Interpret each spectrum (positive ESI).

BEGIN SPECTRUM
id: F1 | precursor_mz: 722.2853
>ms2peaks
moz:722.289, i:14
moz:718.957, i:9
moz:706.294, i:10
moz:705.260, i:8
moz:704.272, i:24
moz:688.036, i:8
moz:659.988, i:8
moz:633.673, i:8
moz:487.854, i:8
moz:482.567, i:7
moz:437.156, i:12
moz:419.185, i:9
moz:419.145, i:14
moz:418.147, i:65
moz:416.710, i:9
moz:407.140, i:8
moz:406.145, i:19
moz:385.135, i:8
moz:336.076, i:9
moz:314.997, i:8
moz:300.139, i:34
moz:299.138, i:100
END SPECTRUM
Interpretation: Tentative formulas, best first: C42H45NO8P+ (78% of fragment height). Mass differences fit H2O to 704.272. Elutes at 3.8 min.

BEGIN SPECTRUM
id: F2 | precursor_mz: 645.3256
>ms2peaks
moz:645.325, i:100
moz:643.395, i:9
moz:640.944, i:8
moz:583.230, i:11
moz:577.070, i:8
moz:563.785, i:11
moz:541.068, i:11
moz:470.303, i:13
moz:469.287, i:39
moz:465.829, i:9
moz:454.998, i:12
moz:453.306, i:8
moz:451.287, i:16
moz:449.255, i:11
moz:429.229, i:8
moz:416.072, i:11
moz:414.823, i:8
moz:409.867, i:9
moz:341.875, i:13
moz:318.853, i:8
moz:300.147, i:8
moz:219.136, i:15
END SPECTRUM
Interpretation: Best ion formula, uncertain: C33H50NaO11+. A better scan would help confirm this. Elutes at 3.9 min.

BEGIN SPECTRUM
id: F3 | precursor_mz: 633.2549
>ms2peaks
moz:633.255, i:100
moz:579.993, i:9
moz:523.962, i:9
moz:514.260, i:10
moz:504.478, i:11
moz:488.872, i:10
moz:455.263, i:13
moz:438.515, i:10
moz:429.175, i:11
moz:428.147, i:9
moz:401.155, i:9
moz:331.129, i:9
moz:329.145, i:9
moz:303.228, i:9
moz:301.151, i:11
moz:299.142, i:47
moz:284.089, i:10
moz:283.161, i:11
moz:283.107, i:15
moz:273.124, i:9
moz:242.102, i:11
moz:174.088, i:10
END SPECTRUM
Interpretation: Tentative formulas, best first: C33H37N4O9+ (77% of fragment height). Elutes at 3.7 min.

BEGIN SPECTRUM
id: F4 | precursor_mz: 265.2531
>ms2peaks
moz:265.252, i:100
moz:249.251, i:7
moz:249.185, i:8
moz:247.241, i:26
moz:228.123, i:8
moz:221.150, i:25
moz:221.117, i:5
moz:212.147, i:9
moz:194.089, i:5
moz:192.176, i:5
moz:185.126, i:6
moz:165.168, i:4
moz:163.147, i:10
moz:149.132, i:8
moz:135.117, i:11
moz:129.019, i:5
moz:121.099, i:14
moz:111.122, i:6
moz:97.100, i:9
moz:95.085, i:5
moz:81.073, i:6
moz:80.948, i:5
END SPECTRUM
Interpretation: Composition C18H33O+; not identified further. Elutes at 4.7 min.

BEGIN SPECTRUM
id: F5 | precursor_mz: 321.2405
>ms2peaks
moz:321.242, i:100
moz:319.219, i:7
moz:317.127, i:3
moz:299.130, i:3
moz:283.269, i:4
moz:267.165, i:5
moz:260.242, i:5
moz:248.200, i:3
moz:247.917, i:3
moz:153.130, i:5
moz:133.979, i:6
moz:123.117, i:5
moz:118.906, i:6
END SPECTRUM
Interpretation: Best ion formula, uncertain: C20H33O3+. A better scan would help confirm this. Elutes at 4.8 min.

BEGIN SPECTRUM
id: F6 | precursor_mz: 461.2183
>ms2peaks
moz:459.268, i:10
moz:447.240, i:9
moz:425.742, i:11
moz:422.882, i:9
moz:357.083, i:9
moz:349.099, i:10
moz:344.887, i:8
moz:295.236, i:10
moz:286.185, i:36
moz:285.185, i:100, label:C19H25O2+
moz:281.247, i:8
moz:281.132, i:10, label:C22H17+
moz:268.263, i:10
moz:268.174, i:13
moz:267.178, i:14
moz:244.076, i:10
moz:227.093, i:11, label:C11H15O5+
moz:215.107, i:32, label:C14H15O2+
moz:197.094, i:11, label:C14H13O+
moz:191.126, i:12, label:C9H19O4+
moz:163.110, i:10, label:C11H15O+
moz:147.101, i:10, label:C7H15O3+
END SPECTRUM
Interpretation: Composition C25H33O8+; not identified further. A better scan would help confirm this. Elutes at 3.6 min.

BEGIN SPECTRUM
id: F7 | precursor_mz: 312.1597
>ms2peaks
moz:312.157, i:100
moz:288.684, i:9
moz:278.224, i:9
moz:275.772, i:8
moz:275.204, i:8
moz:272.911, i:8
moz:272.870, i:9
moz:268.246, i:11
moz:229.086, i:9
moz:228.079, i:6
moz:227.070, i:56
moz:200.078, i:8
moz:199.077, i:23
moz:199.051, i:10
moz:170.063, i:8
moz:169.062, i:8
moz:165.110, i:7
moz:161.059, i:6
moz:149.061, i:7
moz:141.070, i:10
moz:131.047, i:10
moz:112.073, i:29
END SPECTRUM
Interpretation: Ion C19H22NO3+, likely [M+H]+ of C19H21NO3; structure open. Elutes at 4.2 min.

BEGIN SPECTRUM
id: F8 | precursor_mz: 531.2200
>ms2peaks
moz:531.223, i:100, label:precursor
moz:499.294, i:1
moz:494.285, i:1
moz:489.224, i:1
moz:486.221, i:2
moz:485.217, i:3, label:C25H34NaO8+ (CH2O2 lost)
moz:481.164, i:1
moz:469.680, i:1
moz:467.166, i:1
moz:426.190, i:1
moz:415.146, i:1
moz:399.238, i:1
moz:374.199, i:2
moz:357.196, i:2
moz:356.190, i:7
moz:355.188, i:26
moz:310.186, i:4
moz:309.181, i:8
moz:303.265, i:1
moz:249.241, i:1
moz:245.147, i:1
moz:231.931, i:1
END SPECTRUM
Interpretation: Ion C26H36NaO10+, likely [M+Na]+ of C26H36O10; structure open. Elutes at 3.8 min.

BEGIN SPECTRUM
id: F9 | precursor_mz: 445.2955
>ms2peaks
moz:445.295, i:62, label:precursor
moz:425.301, i:8
moz:403.197, i:7
moz:397.181, i:7
moz:357.265, i:7, label:C20H37O5+ (C7H4 lost)
moz:328.245, i:7
moz:312.303, i:10
moz:272.208, i:13
moz:271.205, i:100, label:C19H27O+
moz:257.229, i:7
moz:254.199, i:18
moz:253.195, i:23, label:C19H25+
moz:242.167, i:6
moz:214.075, i:7
moz:195.119, i:10
moz:185.128, i:8
moz:184.129, i:7
moz:179.964, i:8
moz:171.118, i:13
moz:159.113, i:10
moz:132.008, i:8
moz:123.115, i:7, label:C9H15+
END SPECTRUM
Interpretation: Best ion formula, uncertain: C27H41O5+. Elutes at 4.5 min.
Ranked candidates for C27H40O5 [M+H]+: 36% CC12CCC3C(CC=C4CC(OC(=O)CCCCCCC(=O)O)CCC43C)C1CCC2=O | 64% something else

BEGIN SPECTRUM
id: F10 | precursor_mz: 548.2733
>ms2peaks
moz:548.277, i:78, label:precursor
moz:546.250, i:43
moz:545.280, i:9
moz:516.241, i:6, label:C26H40NNaO6P+ (CH4O lost)
moz:507.245, i:9
moz:506.236, i:34
moz:505.233, i:100, label:C25H39NaO7P+ (C2H5N lost)
moz:501.193, i:8
moz:488.518, i:9
moz:488.206, i:7
moz:487.213, i:12
moz:486.215, i:8
moz:485.210, i:11
moz:473.048, i:11
moz:425.270, i:19
moz:316.224, i:6
moz:214.992, i:9
moz:214.053, i:9
moz:173.021, i:7
moz:167.976, i:15
moz:89.057, i:9
moz:84.045, i:10, label:C4H6NO+
END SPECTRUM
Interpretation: A weak lead: LPE 22:6, C27H44NO7P, [M+Na]+. A better scan would help confirm this. Elutes at 4.2 min.

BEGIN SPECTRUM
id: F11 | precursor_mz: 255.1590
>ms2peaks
moz:255.157, i:56, label:precursor
moz:239.161, i:8
moz:237.143, i:6, label:C12H22NaO3+ (H2O lost)
moz:233.032, i:6
moz:221.144, i:5
moz:219.958, i:8
moz:214.962, i:8
moz:204.151, i:6
moz:199.091, i:9, label:C8H16NaO4+ (C4H8 lost)
moz:196.146, i:22
moz:195.138, i:100, label:C12H19O2+ (H5NaO2 lost)
moz:194.865, i:8
moz:193.161, i:8
moz:191.145, i:7
moz:179.145, i:9
moz:167.142, i:10, label:C11H19O+ (CH5NaO3 lost)
moz:153.088, i:4
moz:151.145, i:6
moz:139.072, i:13, label:C6H12NaO2+
moz:137.098, i:11
moz:84.024, i:9
END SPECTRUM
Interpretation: Best ion formula, uncertain: C12H24NaO4+. A better scan would help confirm this. Elutes at 3.7 min.

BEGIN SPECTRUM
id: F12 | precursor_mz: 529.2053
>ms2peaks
moz:529.207, i:100, label:precursor
moz:514.363, i:7
moz:502.004, i:7
moz:483.196, i:12, label:C25H32NaO8+ (CH2O2 lost)
moz:465.251, i:9
moz:459.966, i:11
moz:447.097, i:8
moz:445.219, i:11
moz:445.196, i:8
moz:443.008, i:9
moz:442.899, i:8
moz:416.974, i:8
moz:390.951, i:7
moz:380.102, i:9
moz:355.039, i:9, label:C16H12NaO8+
moz:354.187, i:10
moz:353.176, i:56, label:C22H25O4+
moz:250.189, i:7
moz:173.059, i:10
moz:167.028, i:10
moz:131.082, i:10
moz:99.989, i:7
END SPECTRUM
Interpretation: Composition C26H34NaO10+; not identified further. A better scan would help confirm this. Elutes at 3.6 min.

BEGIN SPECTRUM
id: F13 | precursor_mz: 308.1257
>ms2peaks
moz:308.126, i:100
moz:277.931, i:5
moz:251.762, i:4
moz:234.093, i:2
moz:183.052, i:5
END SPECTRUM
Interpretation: Composition C17H19NNaO3+; not identified further. This ion alone may not settle the call. Elutes at 3.9 min.

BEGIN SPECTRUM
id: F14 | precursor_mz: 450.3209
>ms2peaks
moz:448.282, i:8
moz:447.765, i:8
moz:447.266, i:7
moz:433.312, i:7
moz:432.316, i:15
moz:432.254, i:6
moz:415.304, i:23
moz:414.302, i:100, label:C26H40NO3+ (2 H2O lost)
moz:398.273, i:6
moz:389.135, i:6
moz:339.270, i:14, label:C24H35O+
moz:297.249, i:6
moz:264.153, i:6
moz:252.162, i:7
moz:250.144, i:11, label:C14H20NO3+
moz:229.194, i:13, label:C17H25+
moz:229.139, i:6
moz:221.054, i:6
moz:203.181, i:10, label:C15H23+
moz:188.154, i:8
moz:161.129, i:7
moz:89.059, i:6
END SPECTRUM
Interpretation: Ion C26H44NO5+, likely [M+H]+ of C26H43NO5; structure open. Elutes at 3.7 min.
Ranked candidates for C26H43NO5 [M+H]+: 30% glycodeoxycholic acid, CC(CCC(=O)NCC(=O)O)C1CCC2C3CCC4CC(O)CCC4(C)C3CC(O)C12C | 5% Glycohyodeoxycholic acid, CC(CCC(=O)NCC(=O)O)C1CCC2C3CC(O)C4CC(O)CCC4(C)C3CCC12C | 65% something else

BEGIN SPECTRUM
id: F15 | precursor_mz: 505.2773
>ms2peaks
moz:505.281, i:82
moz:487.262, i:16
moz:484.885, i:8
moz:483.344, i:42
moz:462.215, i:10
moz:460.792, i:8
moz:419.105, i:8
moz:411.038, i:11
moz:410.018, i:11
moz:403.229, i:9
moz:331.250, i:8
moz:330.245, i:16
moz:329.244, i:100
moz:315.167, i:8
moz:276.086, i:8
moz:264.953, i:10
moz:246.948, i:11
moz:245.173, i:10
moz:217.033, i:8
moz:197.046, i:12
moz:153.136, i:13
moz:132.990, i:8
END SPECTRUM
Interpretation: Composition C26H42NaO8+; not identified further. A better scan would help confirm this. Elutes at 3.8 min.

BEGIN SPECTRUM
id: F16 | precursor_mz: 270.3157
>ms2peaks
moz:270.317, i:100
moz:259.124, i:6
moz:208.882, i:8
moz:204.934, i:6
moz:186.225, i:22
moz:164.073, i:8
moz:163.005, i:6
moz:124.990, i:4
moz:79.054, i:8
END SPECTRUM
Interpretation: Composition C18H40N+; not identified further. A better scan would help confirm this. Elutes at 4.1 min.

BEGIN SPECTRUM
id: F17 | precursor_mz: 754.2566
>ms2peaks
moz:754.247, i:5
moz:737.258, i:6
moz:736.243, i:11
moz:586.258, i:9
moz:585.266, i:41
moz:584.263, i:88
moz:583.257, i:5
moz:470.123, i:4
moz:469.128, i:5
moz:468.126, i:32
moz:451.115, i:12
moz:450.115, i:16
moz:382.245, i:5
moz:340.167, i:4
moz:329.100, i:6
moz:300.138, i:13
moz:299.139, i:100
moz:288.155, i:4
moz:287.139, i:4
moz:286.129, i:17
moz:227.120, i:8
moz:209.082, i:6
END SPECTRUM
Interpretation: Tentative formulas, best first: C45H41NO8P+ (100% of fragment height). Mass differences fit H2O to 736.243. Elutes at 3.9 min.

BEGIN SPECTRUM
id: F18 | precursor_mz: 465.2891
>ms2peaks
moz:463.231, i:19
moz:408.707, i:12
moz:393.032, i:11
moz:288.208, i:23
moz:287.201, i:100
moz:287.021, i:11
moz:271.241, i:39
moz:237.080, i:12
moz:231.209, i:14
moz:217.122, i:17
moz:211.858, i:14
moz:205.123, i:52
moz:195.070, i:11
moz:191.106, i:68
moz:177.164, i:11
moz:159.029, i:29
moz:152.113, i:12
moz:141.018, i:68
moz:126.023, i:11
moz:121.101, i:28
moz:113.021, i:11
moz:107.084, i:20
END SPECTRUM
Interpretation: By mass alone: 121.101 C9H13+. Elutes at 3.8 min.

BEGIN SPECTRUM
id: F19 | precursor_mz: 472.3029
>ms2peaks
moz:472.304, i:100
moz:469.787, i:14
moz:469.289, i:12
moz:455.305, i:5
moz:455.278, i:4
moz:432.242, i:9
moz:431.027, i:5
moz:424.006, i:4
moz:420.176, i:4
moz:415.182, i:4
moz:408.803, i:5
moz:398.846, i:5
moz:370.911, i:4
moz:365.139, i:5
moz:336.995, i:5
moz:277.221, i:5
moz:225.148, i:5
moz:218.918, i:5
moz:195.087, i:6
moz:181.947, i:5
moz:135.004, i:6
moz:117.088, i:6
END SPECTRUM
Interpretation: Composition C26H43NNaO5+; not identified further. This ion alone may not settle the call. Elutes at 3.7 min.

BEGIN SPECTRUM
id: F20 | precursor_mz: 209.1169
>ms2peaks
moz:209.117, i:100, label:precursor
moz:192.097, i:8
moz:181.005, i:7
moz:153.055, i:25, label:C8H9O3+ (C4H8 lost)
moz:135.044, i:5, label:C8H7O2+ (C4H10O lost)
moz:83.085, i:7, label:C6H11+
END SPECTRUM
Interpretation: Ion C12H17O3+, likely [M+H]+ of C12H16O3; structure open. Elutes at 3.8 min.
Ranked candidates for C12H16O3 [M+H]+: 32% Primin, CCCCCC1=CC(=O)C=C(OC)C1=O | 6% 2,2,7-trimethyl-3,6,7,8-tetrahydrochromene-4,5-dione, CC1CC(=O)C2=C(C1)OC(C)(C)CC2=O | 5% butyl 4-methoxybenzoate, CCCCOC(=O)c1ccc(OC)cc1 | 57% something else

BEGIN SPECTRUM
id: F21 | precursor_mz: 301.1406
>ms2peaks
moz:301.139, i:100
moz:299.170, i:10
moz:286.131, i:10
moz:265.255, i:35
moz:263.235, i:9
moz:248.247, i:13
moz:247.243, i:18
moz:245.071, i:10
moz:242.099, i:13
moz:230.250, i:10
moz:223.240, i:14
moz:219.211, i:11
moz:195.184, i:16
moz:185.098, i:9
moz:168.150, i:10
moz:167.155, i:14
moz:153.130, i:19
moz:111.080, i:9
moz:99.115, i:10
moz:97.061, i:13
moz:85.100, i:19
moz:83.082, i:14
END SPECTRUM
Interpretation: Best ion formula, uncertain: C16H22NaO4+. A better scan would help confirm this. Some main peaks are unassigned, so the spectrum may be mixed. Elutes at 4.7 min.

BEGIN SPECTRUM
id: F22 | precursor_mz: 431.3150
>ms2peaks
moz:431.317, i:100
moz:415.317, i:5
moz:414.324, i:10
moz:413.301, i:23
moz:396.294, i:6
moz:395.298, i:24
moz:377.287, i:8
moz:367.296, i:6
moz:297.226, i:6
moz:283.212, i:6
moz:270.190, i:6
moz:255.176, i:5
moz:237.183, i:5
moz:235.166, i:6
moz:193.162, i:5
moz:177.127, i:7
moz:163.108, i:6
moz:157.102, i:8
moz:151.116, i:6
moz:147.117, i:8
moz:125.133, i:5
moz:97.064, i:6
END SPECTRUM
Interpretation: Composition C27H43O4+; not identified further. Elutes at 4.4 min.

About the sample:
Organism or sample type: Homo sapiens
Acquired on: maXis
Study: DrugMetabolism
Tags: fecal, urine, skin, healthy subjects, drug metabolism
